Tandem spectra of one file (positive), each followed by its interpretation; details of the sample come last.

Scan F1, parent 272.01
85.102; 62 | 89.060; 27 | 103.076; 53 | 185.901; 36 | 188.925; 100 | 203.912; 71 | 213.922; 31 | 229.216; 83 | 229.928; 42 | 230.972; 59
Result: No confident formula. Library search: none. Retention 14.3 min.

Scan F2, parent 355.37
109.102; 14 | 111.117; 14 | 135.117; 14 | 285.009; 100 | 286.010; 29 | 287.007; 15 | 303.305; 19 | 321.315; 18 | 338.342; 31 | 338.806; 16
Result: Low-mass fragments fit 135.117 C10H15+, 111.117 C8H15+, 109.102 C8H13+. No confident formula. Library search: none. Retention 14.3 min.

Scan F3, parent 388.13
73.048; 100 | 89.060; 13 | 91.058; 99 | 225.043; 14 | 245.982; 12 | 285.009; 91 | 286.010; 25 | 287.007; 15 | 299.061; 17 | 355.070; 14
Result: Likely siloxane background ion. Estimated probability 0.95. Retention 14.3 min.

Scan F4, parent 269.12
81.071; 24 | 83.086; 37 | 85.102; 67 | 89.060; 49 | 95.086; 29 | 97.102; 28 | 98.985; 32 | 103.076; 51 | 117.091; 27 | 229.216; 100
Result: Low-mass fragments fit 117.091 C6H13O2+, 103.076 C5H11O2+, 97.102 C7H13+, 95.086 C7H11+, 89.060 C4H9O2+, 85.102 C6H13+, 83.086 C6H11+, 81.071 C6H9+. Possible markers: 89.060 (polyethylene glycol unit). No confident formula. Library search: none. Retention 14.3 min.

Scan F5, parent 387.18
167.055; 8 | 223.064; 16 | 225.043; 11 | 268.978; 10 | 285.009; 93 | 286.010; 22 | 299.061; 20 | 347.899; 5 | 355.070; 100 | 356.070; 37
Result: Likely siloxane background ion. Estimated probability 0.95. Retention 14.4 min.

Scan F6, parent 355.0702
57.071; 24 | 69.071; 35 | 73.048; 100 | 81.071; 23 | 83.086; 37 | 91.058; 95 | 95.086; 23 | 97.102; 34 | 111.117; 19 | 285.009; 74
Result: Likely siloxane background ion. Estimated probability 0.95. Retention 14.4 min.

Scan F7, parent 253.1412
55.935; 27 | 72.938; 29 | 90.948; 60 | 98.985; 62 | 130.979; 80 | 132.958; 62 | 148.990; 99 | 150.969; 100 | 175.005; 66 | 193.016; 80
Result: No confident formula. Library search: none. Retention 14.4 min.

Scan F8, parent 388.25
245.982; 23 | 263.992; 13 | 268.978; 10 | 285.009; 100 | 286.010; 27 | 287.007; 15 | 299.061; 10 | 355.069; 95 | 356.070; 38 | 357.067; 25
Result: Likely siloxane background ion. Estimated probability 0.95. Retention 14.4 min.

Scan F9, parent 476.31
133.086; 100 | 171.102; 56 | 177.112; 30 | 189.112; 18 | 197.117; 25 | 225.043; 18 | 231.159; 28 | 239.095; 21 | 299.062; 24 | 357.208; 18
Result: No confident formula. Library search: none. Retention 14.4 min.

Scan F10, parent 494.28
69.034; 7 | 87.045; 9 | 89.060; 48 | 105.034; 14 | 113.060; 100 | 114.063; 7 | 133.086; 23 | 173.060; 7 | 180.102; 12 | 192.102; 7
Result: Low-mass fragments fit 113.060 C6H9O2+, 89.060 C4H9O2+, 87.045 C4H7O2+, 69.034 C4H5O+. Possible markers: 89.060 (polyethylene glycol unit). No confident formula. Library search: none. Retention 14.5 min.

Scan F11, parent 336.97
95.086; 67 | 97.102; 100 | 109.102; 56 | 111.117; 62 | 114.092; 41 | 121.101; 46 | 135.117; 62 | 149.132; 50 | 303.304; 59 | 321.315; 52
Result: Low-mass fragments fit 135.117 C10H15+, 121.101 C9H13+, 114.092 C6H12NO+, 111.117 C8H15+, 109.102 C8H13+, 97.102 C7H13+, 95.086 C7H11+. No confident formula. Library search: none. Retention 14.5 min.

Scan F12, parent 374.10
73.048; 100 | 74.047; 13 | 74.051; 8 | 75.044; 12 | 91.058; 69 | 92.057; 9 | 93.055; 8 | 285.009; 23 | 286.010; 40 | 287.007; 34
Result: Likely metal adduct ion. Estimated probability 0.53. Retention 14.5 min.

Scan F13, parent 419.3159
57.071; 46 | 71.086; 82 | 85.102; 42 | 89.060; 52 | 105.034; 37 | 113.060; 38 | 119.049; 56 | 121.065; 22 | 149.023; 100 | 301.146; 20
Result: Low-mass fragments fit 121.065 C8H9O+, 113.060 C6H9O2+, 89.060 C4H9O2+, 85.102 C6H13+, 71.086 C5H11+. Possible markers: 89.060 (polyethylene glycol unit). No confident formula. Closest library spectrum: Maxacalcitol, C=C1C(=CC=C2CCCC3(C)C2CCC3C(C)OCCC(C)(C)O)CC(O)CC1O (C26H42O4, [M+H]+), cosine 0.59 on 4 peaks; too weak to name it. Retention 14.5 min.

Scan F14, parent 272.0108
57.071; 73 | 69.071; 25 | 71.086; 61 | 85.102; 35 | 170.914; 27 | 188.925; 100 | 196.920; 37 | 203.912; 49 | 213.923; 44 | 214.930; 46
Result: Low-mass fragments fit 71.086 C5H11+, 69.071 C5H9+, 57.071 C4H9+. No confident formula. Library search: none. Retention 14.5 min.

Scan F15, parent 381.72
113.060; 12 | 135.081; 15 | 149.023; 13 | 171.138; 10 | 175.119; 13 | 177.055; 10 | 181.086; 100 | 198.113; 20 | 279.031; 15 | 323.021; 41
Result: Low-mass fragments fit 113.060 C6H9O2+. No confident formula. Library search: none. Retention 14.5 min.

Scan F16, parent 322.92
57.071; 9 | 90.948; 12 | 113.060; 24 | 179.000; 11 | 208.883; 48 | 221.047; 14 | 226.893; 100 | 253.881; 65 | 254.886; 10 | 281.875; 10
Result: Likely inorganic or metal-containing ion. This scan alone may not settle the call. Estimated probability 0.78. Retention 14.5 min.

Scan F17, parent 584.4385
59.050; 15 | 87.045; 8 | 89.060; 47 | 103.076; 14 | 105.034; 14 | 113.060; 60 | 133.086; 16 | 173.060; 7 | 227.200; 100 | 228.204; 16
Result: Low-mass fragments fit 113.060 C6H9O2+, 103.076 C5H11O2+, 89.060 C4H9O2+, 87.045 C4H7O2+, 59.050 C3H7O+. Possible markers: 89.060 (polyethylene glycol unit). No confident formula. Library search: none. Retention 14.5 min.

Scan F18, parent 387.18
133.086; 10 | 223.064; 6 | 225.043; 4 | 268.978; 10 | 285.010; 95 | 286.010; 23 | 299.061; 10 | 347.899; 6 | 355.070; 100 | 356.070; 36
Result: Likely siloxane background ion. Estimated probability 0.95. Retention 14.5 min.

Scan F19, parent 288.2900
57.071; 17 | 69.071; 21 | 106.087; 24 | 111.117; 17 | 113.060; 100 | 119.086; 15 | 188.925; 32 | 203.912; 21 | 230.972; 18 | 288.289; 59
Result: Low-mass fragments fit 106.087 C4H12NO2+, 69.071 C5H9+, 57.071 C4H9+. No confident formula. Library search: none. Retention 14.5 min.

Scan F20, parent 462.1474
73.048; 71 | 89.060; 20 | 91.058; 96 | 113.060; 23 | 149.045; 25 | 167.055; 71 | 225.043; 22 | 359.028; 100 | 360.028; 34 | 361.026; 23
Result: Likely siloxane background ion. Estimated probability 0.95. Retention 14.6 min.

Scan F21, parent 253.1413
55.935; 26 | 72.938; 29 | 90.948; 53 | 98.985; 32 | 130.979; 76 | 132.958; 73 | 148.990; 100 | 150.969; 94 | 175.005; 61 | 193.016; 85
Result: No confident formula. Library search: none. Retention 14.6 min.

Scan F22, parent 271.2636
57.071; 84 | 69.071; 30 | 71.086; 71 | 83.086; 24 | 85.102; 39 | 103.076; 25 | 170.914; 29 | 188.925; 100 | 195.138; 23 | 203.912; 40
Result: Low-mass fragments fit 103.076 C5H11O2+, 85.102 C6H13+, 83.086 C6H11+, 71.086 C5H11+, 69.071 C5H9+, 57.071 C4H9+. No confident formula. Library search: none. Retention 14.6 min.

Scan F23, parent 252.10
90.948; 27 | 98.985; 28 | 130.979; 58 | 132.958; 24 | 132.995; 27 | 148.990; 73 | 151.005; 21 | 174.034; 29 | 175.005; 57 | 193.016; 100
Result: Reads as iron adduct ion (FeC7H22N3O3+). Estimated probability 0.85. Retention 14.6 min.

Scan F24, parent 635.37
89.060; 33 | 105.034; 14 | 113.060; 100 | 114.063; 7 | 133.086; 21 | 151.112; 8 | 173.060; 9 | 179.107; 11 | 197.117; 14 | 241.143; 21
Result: Low-mass fragments fit 113.060 C6H9O2+, 89.060 C4H9O2+. Possible markers: 89.060 (polyethylene glycol unit). No confident formula. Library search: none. Retention 14.6 min.

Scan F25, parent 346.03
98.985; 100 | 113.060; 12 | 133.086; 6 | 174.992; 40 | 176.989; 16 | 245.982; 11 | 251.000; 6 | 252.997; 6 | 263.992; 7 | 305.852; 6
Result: Low-mass fragments fit 113.060 C6H9O2+. No confident formula. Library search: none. Retention 14.6 min.

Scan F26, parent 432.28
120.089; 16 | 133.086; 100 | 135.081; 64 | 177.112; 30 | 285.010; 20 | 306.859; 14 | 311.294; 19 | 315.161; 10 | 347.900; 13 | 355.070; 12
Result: Low-mass fragments fit 133.086 C6H13O3+. Possible markers: 133.086 (polyethylene glycol unit). No confident formula. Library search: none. Retention 14.6 min.

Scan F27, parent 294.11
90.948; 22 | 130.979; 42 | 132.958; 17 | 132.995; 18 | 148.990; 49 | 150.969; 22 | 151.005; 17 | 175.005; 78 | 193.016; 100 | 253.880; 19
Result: Reads as iron adduct ion (FeC9H24N3O4+). Estimated probability 0.73. Retention 14.6 min.

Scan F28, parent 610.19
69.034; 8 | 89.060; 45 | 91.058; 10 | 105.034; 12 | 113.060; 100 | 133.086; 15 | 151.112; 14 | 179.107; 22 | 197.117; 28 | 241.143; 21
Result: Low-mass fragments fit 113.060 C6H9O2+, 89.060 C4H9O2+, 69.034 C4H5O+. Possible markers: 89.060 (polyethylene glycol unit). No confident formula. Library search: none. Retention 14.6 min.

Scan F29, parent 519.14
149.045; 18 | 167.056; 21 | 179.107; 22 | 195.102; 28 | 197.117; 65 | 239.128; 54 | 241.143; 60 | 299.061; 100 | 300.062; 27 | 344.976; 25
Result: Likely metal adduct ion. This scan alone may not settle the call. Estimated probability 0.78. Retention 14.6 min.

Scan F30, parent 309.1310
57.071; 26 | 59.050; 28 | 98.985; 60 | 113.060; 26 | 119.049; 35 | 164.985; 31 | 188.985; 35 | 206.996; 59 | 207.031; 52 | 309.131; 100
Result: Low-mass fragments fit 113.060 C6H9O2+, 59.050 C3H7O+, 57.071 C4H9+. No confident formula. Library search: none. Retention 14.6 min.

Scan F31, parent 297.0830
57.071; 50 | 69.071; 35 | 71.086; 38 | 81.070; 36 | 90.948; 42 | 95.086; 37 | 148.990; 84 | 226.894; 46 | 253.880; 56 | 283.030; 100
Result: Low-mass fragments fit 95.086 C7H11+, 81.070 C6H9+, 71.086 C5H11+, 69.071 C5H9+, 57.071 C4H9+. No confident formula. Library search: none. Retention 14.7 min.

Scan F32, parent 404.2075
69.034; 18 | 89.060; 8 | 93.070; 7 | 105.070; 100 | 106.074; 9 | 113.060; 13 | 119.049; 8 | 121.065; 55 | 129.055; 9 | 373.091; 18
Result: Low-mass fragments fit 129.055 C6H9O3+, 121.065 C8H9O+, 113.060 C6H9O2+, 105.070 C8H9+, 93.070 C7H9+, 89.060 C4H9O2+, 69.034 C4H5O+. No confident formula. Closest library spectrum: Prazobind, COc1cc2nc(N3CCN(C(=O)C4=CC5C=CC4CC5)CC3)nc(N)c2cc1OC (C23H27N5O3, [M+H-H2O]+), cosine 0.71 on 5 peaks; too weak to name it. Retention 14.7 min.

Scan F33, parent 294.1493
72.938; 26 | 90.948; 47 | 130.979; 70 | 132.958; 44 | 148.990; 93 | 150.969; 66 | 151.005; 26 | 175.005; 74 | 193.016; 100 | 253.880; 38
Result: No confident formula. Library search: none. Retention 14.7 min.

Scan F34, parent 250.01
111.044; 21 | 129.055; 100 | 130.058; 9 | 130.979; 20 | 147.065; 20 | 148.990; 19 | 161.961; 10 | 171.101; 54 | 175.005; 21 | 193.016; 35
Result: Low-mass fragments fit 111.044 C6H7O2+. No confident formula. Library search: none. Retention 14.7 min.

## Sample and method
Sample origin: Theonella swinhoei
Acquired on: Q Exactive
Preparation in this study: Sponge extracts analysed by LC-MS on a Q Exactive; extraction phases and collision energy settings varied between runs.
Study: Theonella swinhoei (white chemotype)
Repository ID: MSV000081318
